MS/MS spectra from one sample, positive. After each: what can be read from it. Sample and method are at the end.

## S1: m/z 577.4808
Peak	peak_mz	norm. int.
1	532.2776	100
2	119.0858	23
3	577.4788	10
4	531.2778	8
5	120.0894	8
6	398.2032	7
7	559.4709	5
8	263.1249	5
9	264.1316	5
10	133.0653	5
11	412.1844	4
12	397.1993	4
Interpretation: Tentative composition C36H65O5+. Another ion of the same compound would help confirm this. Some main peaks are unassigned, so the spectrum may be mixed. Observed at 182 s.

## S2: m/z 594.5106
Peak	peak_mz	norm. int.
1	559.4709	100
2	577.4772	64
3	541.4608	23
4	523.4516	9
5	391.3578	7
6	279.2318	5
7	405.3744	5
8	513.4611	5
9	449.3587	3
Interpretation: C36H68NO5+; most likely C36H64O5 as [M+NH4]+. No structure assigned. Estimated probability 0.86. Observed at 184 s.
Peaks: m/z 279.2318 C18H31O2+; m/z 391.3578 C26H47O2+; m/z 405.3744 C27H49O2+; m/z 523.4516 C36H59O2+ (loss of H9NO3); m/z 541.4608 C36H61O3+ (loss of 2 H2O + NH3); m/z 559.4709 C36H63O4+ (loss of H2O + NH3)

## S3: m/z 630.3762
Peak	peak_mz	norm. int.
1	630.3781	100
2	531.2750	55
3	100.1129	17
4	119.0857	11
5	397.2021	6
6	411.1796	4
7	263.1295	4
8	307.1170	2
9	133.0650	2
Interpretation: Small ions: 119.0857 C9H11+, 100.1129 C6H14N+. Ranked ion formulas (unconfirmed): C39H52NO6+ (score 0.09, explains 93%). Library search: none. Observed at 188 s.

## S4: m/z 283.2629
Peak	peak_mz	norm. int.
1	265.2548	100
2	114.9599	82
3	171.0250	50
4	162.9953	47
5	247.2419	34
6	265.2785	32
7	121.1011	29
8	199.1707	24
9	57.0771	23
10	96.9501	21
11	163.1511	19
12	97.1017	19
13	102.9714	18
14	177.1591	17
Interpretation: Losses from the precursor: H2O to 265.2548, 2 H2O to 247.2419. Small ions: 97.1017 C7H13+. No confident formula. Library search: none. Observed at 188 s.

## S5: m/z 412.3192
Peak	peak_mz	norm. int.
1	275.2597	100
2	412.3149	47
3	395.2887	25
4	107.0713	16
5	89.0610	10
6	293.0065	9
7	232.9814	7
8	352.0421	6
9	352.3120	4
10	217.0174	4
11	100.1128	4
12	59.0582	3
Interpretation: Small ions: 89.0610 C4H9O2+. Ranked ion formulas (unconfirmed): C27H42NO2+ (score 0.45, explains 43%). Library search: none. Observed at 191 s.

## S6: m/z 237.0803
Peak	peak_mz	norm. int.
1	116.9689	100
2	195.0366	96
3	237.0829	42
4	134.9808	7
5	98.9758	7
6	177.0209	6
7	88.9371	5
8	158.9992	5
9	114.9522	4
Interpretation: Reads as calcium adduct ion (CaC8H21O3S+). Estimated probability 0.93. Observed at 193 s.

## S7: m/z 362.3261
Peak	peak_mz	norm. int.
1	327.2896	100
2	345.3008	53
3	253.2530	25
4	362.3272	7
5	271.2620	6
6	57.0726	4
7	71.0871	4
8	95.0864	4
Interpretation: Probably MG 17:0, C20H40O4, as [M+NH4]+. Estimated probability 0.83. Observed at 194 s.
Peaks: m/z 253.2530 C17H33O+; m/z 271.2620 C17H35O2+ (loss of C3H9NO2); m/z 327.2896 C20H39O3+ (loss of H2O + NH3); m/z 345.3008 C20H41O4+ (loss of NH3); m/z 362.3272 C20H44NO4+ (precursor)

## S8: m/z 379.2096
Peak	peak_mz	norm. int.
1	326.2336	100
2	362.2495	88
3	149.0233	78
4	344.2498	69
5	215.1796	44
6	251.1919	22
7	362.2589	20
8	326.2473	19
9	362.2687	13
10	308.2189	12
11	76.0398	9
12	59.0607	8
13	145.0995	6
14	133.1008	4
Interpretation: Tentative composition C21H31O6+. This spectrum alone may not be enough to confirm it. Some main peaks are unassigned, so the spectrum may be mixed. Observed at 196 s.

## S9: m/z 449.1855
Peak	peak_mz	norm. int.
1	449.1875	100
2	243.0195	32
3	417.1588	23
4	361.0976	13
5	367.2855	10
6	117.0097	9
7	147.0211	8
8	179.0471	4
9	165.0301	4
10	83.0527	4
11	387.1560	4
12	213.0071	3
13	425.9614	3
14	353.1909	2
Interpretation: Losses from the precursor: CH4O to 417.1588. Ranked ion formulas (unconfirmed): C20H35O7P2+ (score 0.23, explains 76%). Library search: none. Observed at 197 s.

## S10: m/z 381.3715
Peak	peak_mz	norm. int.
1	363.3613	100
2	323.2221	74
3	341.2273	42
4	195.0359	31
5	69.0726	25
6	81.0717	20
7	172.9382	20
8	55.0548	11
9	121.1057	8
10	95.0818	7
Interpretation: Tentative composition C25H49O2+. Observed at 198 s.

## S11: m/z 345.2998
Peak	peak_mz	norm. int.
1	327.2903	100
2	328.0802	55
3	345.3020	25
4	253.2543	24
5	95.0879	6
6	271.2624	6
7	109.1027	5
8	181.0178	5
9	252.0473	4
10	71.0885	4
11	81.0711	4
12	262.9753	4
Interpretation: A weak lead: MG 17:0, C20H40O4, [M+H]+. This scan alone may not settle the call. Estimated probability 0.53. Observed at 204 s.
Peaks: m/z 253.2543 C17H33O+ (loss of C3H8O3); m/z 271.2624 C17H35O2+ (loss of C3H6O2); m/z 327.2903 C20H39O3+ (loss of H2O); m/z 345.3020 C20H41O4+ (precursor)

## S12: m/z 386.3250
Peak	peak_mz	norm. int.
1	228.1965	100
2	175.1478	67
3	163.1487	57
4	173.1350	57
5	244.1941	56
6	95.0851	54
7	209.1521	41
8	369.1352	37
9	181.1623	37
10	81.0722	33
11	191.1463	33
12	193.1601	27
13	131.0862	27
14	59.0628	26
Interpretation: Tentative composition C22H44NO4+. This scan alone may not settle the call. Observed at 204 s.

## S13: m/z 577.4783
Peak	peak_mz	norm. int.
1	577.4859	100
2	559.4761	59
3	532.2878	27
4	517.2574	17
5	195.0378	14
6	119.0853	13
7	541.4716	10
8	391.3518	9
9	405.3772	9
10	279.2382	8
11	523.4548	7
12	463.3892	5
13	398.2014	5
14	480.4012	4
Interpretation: Tentative composition C36H65O5+. This scan alone may not settle the call. Observed at 212 s.

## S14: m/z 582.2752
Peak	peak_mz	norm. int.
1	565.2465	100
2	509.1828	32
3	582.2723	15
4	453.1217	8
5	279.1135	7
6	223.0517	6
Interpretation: Tentative composition C29H46NO7P2+. Estimated probability 0.59. Observed at 216 s.
Peaks: m/z 223.0517 C11H12O3P+; m/z 453.1217 C21H27O7P2+; m/z 509.1828 C25H35O7P2+ (loss of C4H11N); m/z 565.2465 C29H43O7P2+ (loss of NH3); m/z 582.2723 C29H46NO7P2+ (precursor)

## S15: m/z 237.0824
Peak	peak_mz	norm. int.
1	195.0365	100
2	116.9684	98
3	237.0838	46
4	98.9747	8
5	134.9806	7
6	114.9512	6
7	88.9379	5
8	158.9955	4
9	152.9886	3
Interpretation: Reads as calcium adduct ion (CaC8H21O3S+). Estimated probability 0.93. Observed at 216 s.

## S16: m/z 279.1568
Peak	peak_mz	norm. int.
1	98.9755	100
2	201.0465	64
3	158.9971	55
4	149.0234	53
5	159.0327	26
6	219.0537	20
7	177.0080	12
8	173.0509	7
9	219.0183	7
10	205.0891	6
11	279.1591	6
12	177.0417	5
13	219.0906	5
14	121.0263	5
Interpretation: Reads as calcium adduct ion (CaC10H27N2O4+). Estimated probability 0.73. Observed at 216 s.

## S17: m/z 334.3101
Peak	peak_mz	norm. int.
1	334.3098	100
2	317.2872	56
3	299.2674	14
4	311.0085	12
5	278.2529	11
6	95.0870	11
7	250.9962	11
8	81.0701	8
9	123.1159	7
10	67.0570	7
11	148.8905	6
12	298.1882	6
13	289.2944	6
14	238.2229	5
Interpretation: Composition C22H40NO+; not identified further. Observed at 217 s.

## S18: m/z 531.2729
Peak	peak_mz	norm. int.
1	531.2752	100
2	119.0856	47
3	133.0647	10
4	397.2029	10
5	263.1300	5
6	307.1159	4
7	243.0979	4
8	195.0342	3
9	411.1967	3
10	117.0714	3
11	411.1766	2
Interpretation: Tentative composition C33H39O6+. Another ion of the same compound would help confirm this. Estimated probability 0.67. Observed at 218 s.
Peaks: m/z 119.0856 C9H11+; m/z 133.0647 C9H9O+; m/z 263.1300 C15H19O4+; m/z 307.1159 C16H19O6+; m/z 397.2029 C24H29O5+; m/z 411.1967 C28H27O3+; m/z 531.2752 C33H39O6+ (precursor)

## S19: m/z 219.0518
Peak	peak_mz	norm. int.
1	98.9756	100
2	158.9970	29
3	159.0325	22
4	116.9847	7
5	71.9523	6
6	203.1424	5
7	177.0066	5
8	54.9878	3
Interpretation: Reads as metal adduct ion. Estimated probability 0.60. Observed at 222 s.

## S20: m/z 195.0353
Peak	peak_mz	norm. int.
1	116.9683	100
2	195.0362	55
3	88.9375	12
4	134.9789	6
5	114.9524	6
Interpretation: Reads as inorganic or metal-containing ion. Estimated probability 0.80. Observed at 224 s.

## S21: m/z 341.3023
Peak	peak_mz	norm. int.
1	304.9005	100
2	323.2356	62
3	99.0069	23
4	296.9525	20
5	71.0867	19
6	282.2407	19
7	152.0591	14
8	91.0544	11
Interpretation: Small ions: 91.0544 C7H7+, 71.0867 C5H11+. No confident formula. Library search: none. Observed at 226 s.

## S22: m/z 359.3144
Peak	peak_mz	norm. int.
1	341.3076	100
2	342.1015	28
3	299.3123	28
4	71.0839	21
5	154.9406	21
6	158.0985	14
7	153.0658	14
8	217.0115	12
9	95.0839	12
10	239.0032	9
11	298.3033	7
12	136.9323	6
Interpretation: Tentative composition C21H43O4+. This scan alone may not settle the call. Observed at 227 s.

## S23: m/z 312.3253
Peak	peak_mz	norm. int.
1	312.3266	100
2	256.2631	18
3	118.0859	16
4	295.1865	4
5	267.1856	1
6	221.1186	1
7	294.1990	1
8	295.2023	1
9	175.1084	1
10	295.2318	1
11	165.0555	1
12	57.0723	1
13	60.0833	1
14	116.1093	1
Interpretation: Tentative composition C20H42NO+. This spectrum alone may not be enough to confirm it. Observed at 229 s.

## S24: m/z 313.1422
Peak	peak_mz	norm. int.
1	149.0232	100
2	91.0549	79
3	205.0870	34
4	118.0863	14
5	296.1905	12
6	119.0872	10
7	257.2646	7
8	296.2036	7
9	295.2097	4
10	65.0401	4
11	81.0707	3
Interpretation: Small ions: 118.0863 C5H12NO2+, 91.0549 C7H7+. No confident formula. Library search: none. Observed at 232 s.

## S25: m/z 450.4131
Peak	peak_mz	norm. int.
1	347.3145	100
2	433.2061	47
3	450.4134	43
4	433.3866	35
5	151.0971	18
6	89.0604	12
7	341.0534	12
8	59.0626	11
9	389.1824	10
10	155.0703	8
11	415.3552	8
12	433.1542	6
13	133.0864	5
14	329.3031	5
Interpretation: C25H56NO5+; most likely C25H52O5 as [M+NH4]+. No structure assigned. Estimated probability 0.79. Observed at 233 s.
Peaks: m/z 151.0971 C6H15O4+; m/z 347.3145 C20H43O4+; m/z 433.3866 C25H53O5+ (loss of NH3); m/z 450.4134 C25H56NO5+ (precursor)

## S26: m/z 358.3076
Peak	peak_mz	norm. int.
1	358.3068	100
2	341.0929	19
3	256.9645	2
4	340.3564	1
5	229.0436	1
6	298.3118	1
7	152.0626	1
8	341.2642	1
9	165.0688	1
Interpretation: Composition C22H41NNaO+; not identified further. Another ion of the same compound would help confirm this. Observed at 235 s.

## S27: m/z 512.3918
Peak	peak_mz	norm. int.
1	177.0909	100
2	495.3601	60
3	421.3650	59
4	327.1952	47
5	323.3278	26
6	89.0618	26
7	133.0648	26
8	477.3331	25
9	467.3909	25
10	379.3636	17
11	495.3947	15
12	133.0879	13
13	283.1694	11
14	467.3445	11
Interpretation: Tentative composition C29H54NO6+. This scan alone may not settle the call. Observed at 238 s.

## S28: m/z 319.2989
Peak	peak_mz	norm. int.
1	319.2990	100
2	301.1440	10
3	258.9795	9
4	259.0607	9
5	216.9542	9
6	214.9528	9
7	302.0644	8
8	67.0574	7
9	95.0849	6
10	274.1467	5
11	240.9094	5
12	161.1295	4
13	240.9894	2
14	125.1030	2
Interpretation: Tentative composition C22H39O+. This scan alone may not settle the call. Observed at 239 s.

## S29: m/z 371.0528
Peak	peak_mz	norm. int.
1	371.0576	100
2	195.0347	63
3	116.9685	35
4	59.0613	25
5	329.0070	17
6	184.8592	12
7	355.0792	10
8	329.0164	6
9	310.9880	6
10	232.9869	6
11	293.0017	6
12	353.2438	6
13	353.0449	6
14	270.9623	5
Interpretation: Losses from the precursor: C3H6 to 329.0070. Small ions: 59.0613 C2H7N2+. No confident formula. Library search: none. Observed at 242 s.

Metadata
Source: Homo sapiens
This injection: method: positive mode; time: baseline; treatment: before aromatase inhibitor therapy; clinical group: stopped therapy within 6 months due to arthralgia; material: serum
Title: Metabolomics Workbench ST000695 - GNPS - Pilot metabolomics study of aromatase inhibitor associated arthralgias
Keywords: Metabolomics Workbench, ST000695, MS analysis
